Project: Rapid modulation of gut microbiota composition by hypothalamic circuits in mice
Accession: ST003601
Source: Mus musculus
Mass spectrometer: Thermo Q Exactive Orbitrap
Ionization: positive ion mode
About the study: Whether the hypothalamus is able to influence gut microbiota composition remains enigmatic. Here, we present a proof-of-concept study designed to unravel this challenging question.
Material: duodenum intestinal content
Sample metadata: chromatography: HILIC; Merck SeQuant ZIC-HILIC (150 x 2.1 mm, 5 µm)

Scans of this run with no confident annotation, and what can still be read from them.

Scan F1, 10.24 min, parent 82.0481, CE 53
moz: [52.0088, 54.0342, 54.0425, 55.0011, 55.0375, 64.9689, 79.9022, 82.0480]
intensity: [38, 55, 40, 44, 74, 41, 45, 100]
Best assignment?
The ion is C4H5N2+. The selected precursor is its M+1 isotope peak.

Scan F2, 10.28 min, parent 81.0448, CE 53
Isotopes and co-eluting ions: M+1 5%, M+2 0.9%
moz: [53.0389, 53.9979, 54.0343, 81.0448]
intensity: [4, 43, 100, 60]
label: [null, null, "C3H4N+ (HCN lost)", "C4H5N2+ (precursor)"]
What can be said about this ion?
C4H5N2+; most likely C4H4N2 as [M+H]+. No structure assigned.
Structure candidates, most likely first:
Pyrimidine, c1cncnc1 as [M+H]+, p=0.34
1H-imidazol-5-ylmethanol, OCc1cnc[nH]1 as [M+H-H2O]+, p=0.07
Pyrazine, c1cnccn1 as [M+H]+, p=0.03
not listed, p=0.56

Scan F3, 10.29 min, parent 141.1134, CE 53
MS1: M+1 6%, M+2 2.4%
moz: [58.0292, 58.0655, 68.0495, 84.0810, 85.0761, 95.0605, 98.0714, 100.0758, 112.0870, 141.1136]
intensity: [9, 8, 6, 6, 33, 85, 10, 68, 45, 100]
label: [null, "C3H8N+ (C3H5N3 lost)", "C4H6N+ (C2H7N3 lost)", "C5H10N+ (CH3N3 lost)", "C4H9N2+ (C2H4N2 lost)", "C5H7N2+ (CH6N2 lost)", "C4H8N3+ (C2H5N lost)", null, "C5H10N3+ (CH3N lost)", "C6H13N4+ (precursor)"]
Which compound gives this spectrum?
Likely Methenamine, C1N2CN3CN1CN(C2)C3 (C6H12N4, [M+H]+). Class: Diazinanes.
Structure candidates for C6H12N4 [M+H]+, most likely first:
Methenamine, C1N2CN3CN1CN(C2)C3, p=0.83
not listed, p=0.17

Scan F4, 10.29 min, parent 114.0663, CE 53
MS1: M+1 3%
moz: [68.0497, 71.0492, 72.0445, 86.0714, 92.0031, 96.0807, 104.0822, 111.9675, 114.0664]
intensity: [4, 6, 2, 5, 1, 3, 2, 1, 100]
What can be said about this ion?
C4H8N3O+; most likely C4H7N3O as [M+H]+. No structure assigned.

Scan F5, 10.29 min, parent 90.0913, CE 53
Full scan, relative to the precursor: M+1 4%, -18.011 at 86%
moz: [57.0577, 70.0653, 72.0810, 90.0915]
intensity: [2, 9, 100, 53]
label: [null, null, "C4H10N+ (H2O lost)", "C4H12NO+ (precursor)"]
Best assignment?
Likely Dimethylethanolamine, CN(C)CCO (C4H11NO, [M+H]+).
Structure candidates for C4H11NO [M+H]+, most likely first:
Dimethylethanolamine, CN(C)CCO, p=0.77
not listed, p=0.23

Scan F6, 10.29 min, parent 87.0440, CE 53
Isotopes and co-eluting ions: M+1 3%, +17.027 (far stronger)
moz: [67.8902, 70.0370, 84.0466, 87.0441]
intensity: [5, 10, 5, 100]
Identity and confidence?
The ion is C4H7O2+. This ion alone may not settle the call.

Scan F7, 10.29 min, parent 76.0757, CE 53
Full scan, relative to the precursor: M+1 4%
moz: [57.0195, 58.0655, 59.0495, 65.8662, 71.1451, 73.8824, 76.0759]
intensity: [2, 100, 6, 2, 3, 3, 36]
label: [null, "C3H8N+ (H2O lost)", "C3H7O+ (NH3 lost)", null, null, null, "C3H10NO+ (precursor)"]
What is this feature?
C3H10NO+; most likely C3H9NO as [M+H]+. No structure assigned.
Structure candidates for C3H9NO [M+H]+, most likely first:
Trimethylamine N-oxide, C[N+](C)(C)[O-], p=0.34
1-Amino-2-propanol, CC(O)CN, p=0.17
Alaninol, CC(N)CO, p=0.03
not listed, p=0.46

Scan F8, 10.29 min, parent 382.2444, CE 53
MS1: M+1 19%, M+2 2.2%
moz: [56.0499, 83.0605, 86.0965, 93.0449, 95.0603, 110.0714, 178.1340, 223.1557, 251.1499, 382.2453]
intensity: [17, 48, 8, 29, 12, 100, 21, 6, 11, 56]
label: ["C3H6N+", "C4H7N2+", "C5H12N+", "C5H5N2+", "C5H7N2+", "C5H8N3+", "C10H16N3+", "C11H19N4O+", "C12H19N4O2+", "C18H32N5O4+ (precursor)"]
Which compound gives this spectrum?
Tentatively CCC(C)C(N)C(=O)NC(Cc1cnc[nH]1)C(=O)NC(CC(C)C)C(=O)O or a related isomer (C18H31N5O4, [M+H]+). Class: Polypeptides.
Structure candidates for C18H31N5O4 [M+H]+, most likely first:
CC(C)CC(N)C(=O)NC(Cc1cnc[nH]1)C(=O)NC(CC(C)C)C(=O)O, p=0.15
CCC(C)C(NC(=O)C(Cc1cnc[nH]1)NC(=O)C(N)CC(C)C)C(=O)O, p=0.09
CCC(C)C(N)C(=O)NC(Cc1cnc[nH]1)C(=O)NC(CC(C)C)C(=O)O, p=0.05
CCC(C)C(N)C(=O)NC(Cc1cnc[nH]1)C(=O)NC(C(=O)O)C(C)CC, p=0.04
not listed, p=0.67

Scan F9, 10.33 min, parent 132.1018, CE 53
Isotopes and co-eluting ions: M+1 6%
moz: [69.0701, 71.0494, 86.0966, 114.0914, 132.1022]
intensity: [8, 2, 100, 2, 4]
label: ["C5H9+ (CH5NO2 lost)", null, "C5H12N+ (CH2O2 lost)", null, "C6H14NO2+ (precursor)"]
Best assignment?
Tentatively Isoleucine, CCC(C)C(N)C(=O)O or a related isomer (C6H13NO2, [M+H]+).
Structure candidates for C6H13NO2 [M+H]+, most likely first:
Isoleucine, CCC(C)C(N)C(=O)O, p=0.26
Leucine, CC(C)CC(N)C(=O)O, p=0.09
Norleucine, CCCCC(N)C(=O)O, p=0.03
not listed, p=0.62

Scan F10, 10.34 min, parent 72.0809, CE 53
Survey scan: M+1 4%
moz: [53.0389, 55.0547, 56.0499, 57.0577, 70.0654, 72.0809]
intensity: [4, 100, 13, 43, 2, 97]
label: [null, "C4H7+ (NH3 lost)", "C3H6N+ (CH4 lost)", null, null, "C4H10N+ (precursor)"]
Best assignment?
C4H10N+; most likely C4H9N as [M+H]+. No structure assigned.
Structure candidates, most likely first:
Pyrrolidine, C1CCNC1 as [M+H]+, p=0.24
1-amino-2-methylpropan-2-ol, CC(C)(O)CN as [M+H-H2O]+, p=0.05
not listed, p=0.71

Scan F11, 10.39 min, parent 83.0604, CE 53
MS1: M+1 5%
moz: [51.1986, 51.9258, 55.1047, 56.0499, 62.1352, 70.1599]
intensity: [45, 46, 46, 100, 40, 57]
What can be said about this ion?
The ion is C4H7N2+. This scan alone may not settle the call. Some main peaks are unassigned, so the spectrum may be mixed.

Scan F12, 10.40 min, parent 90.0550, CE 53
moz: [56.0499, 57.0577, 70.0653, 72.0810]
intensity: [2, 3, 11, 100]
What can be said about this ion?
The ion is C3H8NO2+. Some main peaks are unassigned, so the spectrum may be mixed. The spectrum may be mixed.

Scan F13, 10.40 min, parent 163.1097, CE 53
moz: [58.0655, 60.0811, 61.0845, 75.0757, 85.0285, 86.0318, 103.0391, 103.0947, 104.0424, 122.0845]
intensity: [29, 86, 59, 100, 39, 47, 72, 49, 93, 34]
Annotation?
Small ions: 103.0391 C4H7O3+, 60.0811 C3H10N+, 58.0655 C3H8N+. No formula scored well. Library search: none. The spectrum may be mixed.

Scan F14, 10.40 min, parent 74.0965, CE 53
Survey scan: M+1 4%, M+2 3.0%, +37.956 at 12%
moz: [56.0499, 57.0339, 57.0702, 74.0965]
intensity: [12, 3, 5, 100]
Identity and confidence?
Ion formula probably C4H12N+.

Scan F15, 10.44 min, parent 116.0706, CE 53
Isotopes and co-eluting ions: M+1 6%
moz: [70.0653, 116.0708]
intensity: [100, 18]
label: ["C4H8N+ pyrrolinium (proline/pyrrolidine immonium)", "C5H10NO2+ (precursor)"]
Identity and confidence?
Best structure, with high confidence: Proline, O=C(O)C1CCCN1 (C5H9NO2, [M+H]+). This scan alone may not settle the call.
Structure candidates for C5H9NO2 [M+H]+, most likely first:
Proline, O=C(O)C1CCCN1, p=0.90
not listed, p=0.10

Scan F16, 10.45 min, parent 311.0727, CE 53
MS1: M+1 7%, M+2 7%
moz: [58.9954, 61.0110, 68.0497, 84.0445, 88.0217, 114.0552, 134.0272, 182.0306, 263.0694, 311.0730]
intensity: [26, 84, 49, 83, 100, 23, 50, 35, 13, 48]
label: ["C2H3S+", "C2H5S+", "C4H6N+", "C4H6NO+", "C3H6NS+", "C5H8NO2+", "C4H8NO2S+", "C5H12NO2S2+", "C9H15N2O5S+ (CH4S lost)", "C10H19N2O5S2+ (precursor)"]
What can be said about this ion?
C10H19N2O5S2+; most likely C10H18N2O5S2 as [M+H]+. No structure assigned.
Structure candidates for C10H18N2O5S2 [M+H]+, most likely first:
CSCSCC(NC(=O)CCC(N)C(=O)O)C(=O)O (in silico), p=0.22
not listed, p=0.78

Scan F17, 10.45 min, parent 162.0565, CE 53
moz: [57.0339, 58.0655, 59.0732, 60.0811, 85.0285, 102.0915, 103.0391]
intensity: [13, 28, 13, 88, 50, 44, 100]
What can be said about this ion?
Small ions: 85.0285 C4H5O2+. Often a marker: 85.0285 (the acylcarnitine marker); isomers are possible. No formula scored well. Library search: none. The spectrum may be mixed.

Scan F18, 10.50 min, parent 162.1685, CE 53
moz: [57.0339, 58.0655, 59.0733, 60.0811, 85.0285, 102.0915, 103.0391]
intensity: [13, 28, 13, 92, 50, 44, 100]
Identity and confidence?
No formula scored well. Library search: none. The spectrum may be mixed.

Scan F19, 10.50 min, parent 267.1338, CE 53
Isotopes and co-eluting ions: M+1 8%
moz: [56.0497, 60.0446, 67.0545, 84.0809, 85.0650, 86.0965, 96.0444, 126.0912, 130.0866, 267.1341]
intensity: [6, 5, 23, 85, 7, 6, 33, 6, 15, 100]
label: ["C3H6N+", "C2H6NO+", "C5H7+", "C5H10N+", "C5H9O+", "C5H12N+", "C5H6NO+", "C7H12NO+", "C6H12NO2+", "C13H19N2O4+ (precursor)"]
What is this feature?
C13H19N2O4+; most likely C13H18N2O4 as [M+H]+. No structure assigned.
Structure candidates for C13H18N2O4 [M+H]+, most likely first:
CC(=O)NC(CCCCn1ccc(=O)cc1)C(=O)O (in silico), p=0.12
CC(=O)NC(CCCC[n+]1cccc(O)c1)C(=O)[O-] (in silico), p=0.03
not listed, p=0.85

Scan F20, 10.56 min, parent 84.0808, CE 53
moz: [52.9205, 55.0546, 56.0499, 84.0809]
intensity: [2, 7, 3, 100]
label: [null, "C4H7+ (CH3N lost)", "C3H6N+ (C2H4 lost)", "C5H10N+ (precursor)"]
Best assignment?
C5H10N+; most likely C5H9N as [M+H]+. No structure assigned. The spectrum may be mixed.
Structure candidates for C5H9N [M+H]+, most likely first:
1,2,3,6-Tetrahydropyridine, C1=CCNCC1, p=0.30
2-methyl-1-azabicyclo[1.1.1]pentane, CC1C2CN1C2, p=0.06
1-methyl-3-methylideneazetidine, C=C1CN(C)C1, p=0.04
not listed, p=0.60

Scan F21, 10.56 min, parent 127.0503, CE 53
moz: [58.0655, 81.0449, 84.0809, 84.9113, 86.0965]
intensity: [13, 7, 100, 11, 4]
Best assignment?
C5H7N2O2+; most likely C5H6N2O2 as [M+H]+. No structure assigned. Some main peaks are unassigned, so the spectrum may be mixed. The spectrum may be mixed.

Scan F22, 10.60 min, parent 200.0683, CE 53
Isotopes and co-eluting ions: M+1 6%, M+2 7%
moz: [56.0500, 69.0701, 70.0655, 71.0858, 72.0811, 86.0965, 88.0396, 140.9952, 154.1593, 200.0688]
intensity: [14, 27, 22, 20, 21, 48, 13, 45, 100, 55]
label: ["C3H6N+", "C5H9+", "C4H8N+", "C5H11+", "C4H10N+", "C5H12N+", "C3H6NO2+", "C4H6KO3+ (C3H9N lost)", null, "C7H15KNO3+ (precursor)"]
What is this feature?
C7H15KNO3+; most likely C7H15NO3 as [M+K]+. No structure assigned. This ion alone may not settle the call.

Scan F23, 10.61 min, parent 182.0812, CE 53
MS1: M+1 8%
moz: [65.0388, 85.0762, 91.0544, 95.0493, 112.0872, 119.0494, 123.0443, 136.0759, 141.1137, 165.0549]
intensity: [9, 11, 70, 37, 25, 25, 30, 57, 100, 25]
label: ["C5H5+", null, "C7H7+ (C2H5NO3 lost)", "C6H7O+ (C3H5NO2 lost)", null, "C8H7O+ (CH5NO2 lost)", "C7H7O2+ (C2H5NO lost)", "C8H10NO+ (CH2O2 lost)", null, "C9H9O3+ (NH3 lost)"]
Identity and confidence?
The ion is C9H12NO3+.

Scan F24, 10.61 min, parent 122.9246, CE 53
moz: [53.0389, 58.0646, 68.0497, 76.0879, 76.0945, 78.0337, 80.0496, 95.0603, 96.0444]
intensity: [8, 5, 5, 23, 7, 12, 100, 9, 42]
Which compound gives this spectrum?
No formula scored well. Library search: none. The spectrum may be mixed.

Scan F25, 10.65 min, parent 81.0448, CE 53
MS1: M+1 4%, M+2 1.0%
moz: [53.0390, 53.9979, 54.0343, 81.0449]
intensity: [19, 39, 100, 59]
label: [null, null, "C3H4N+ (HCN lost)", "C4H5N2+ (precursor)"]
Best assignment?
C4H5N2+; most likely C4H4N2 as [M+H]+. No structure assigned.
Structure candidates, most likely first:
Pyrimidine, c1cncnc1 as [M+H]+, p=0.34
1H-imidazol-5-ylmethanol, OCc1cnc[nH]1 as [M+H-H2O]+, p=0.07
Pyrazine, c1cnccn1 as [M+H]+, p=0.03
not listed, p=0.56

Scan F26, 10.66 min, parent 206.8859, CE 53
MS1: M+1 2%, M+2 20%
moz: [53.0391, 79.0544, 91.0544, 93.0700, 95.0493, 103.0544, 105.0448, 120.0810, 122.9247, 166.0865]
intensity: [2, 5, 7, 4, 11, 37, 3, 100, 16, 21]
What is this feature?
No formula scored well. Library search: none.

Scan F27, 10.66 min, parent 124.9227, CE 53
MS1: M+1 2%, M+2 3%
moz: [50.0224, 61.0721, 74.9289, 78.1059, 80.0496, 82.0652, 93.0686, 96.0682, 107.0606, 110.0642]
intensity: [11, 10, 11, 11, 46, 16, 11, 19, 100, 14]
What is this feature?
No formula scored well. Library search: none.

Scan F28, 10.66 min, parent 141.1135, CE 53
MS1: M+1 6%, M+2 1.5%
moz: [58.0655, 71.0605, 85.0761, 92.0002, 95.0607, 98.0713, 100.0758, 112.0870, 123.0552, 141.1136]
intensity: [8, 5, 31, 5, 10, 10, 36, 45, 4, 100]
label: ["C3H8N+ (C3H5N3 lost)", "C3H7N2+ (C3H6N2 lost)", "C4H9N2+ (C2H4N2 lost)", null, "C5H7N2+ (CH6N2 lost)", "C4H8N3+ (C2H5N lost)", null, "C5H10N3+ (CH3N lost)", null, "C6H13N4+ (precursor)"]
What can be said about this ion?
Likely Methenamine, C1N2CN3CN1CN(C2)C3 (C6H12N4, [M+H]+).
Structure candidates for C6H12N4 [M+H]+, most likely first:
Methenamine, C1N2CN3CN1CN(C2)C3, p=0.79
not listed, p=0.21

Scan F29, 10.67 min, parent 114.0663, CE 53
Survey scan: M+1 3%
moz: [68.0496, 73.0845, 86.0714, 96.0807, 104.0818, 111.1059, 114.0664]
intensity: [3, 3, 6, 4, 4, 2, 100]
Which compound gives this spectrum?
The ion is C4H8N3O+. This scan alone may not settle the call.

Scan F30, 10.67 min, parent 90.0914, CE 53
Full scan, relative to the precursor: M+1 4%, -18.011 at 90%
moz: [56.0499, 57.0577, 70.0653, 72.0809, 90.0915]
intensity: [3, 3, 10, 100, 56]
label: [null, null, null, "C4H10N+ (H2O lost)", "C4H12NO+ (precursor)"]
Annotation?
Likely Dimethylethanolamine, CN(C)CCO (C4H11NO, [M+H]+).
Structure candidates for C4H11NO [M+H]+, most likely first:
Dimethylethanolamine, CN(C)CCO, p=0.77
not listed, p=0.23

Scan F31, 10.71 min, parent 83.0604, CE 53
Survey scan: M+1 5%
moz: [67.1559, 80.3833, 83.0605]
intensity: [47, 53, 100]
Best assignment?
Ion formula probably C4H7N2+. This scan alone may not settle the call. Some main peaks are unassigned, so the spectrum may be mixed.

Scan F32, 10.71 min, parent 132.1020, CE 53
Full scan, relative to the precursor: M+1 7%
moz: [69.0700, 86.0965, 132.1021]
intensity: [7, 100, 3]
label: ["C5H9+ (CH5NO2 lost)", "C5H12N+ (CH2O2 lost)", "C6H14NO2+ (precursor)"]
Annotation?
C6H14NO2+; most likely C6H13NO2 as [M+H]+. No structure assigned.
Structure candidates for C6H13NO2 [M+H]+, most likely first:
Leucine, CC(C)CC(N)C(=O)O, p=0.30
Isoleucine, CCC(C)C(N)C(=O)O, p=0.06
not listed, p=0.64

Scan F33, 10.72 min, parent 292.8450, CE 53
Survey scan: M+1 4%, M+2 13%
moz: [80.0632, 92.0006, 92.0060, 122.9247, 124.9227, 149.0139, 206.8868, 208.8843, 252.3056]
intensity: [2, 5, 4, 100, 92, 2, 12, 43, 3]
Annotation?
Reads as inorganic or metal-containing ion.

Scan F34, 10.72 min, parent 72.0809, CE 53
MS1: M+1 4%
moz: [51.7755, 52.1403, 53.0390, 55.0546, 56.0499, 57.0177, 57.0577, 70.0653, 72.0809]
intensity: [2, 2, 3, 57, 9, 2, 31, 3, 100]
label: [null, null, null, "C4H7+ (NH3 lost)", "C3H6N+ (CH4 lost)", null, null, null, "C4H10N+ (precursor)"]
Identity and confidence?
The ion is C4H10N+. Possibly formed in the source.
